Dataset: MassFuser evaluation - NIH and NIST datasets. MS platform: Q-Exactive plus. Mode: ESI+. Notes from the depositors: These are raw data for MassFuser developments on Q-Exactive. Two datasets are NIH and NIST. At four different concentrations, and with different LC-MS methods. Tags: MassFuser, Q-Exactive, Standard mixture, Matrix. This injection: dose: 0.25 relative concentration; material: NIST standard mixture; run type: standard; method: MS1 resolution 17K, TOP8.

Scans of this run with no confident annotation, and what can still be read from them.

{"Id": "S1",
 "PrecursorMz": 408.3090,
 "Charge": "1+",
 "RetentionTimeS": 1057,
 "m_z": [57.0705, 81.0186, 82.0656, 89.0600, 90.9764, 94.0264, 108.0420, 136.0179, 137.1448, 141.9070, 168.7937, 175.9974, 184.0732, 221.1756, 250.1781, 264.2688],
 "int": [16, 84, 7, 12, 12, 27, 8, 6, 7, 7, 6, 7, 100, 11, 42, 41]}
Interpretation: Formula: undetermined. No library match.

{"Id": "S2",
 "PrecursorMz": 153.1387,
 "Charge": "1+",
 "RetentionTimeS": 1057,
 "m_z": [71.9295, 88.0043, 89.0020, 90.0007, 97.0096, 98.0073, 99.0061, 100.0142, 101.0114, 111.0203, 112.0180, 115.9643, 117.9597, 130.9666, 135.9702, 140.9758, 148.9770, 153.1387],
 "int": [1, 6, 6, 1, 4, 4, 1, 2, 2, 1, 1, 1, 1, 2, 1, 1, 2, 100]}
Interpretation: Best ion formula, uncertain: C9H17N2+. This ion alone may not settle the call.

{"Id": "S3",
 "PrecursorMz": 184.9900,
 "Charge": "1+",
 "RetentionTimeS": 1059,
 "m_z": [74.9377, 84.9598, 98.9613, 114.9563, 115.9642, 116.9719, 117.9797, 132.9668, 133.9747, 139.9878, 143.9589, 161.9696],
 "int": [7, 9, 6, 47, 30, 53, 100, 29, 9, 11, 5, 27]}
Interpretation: Likely inorganic or metal-containing ion.
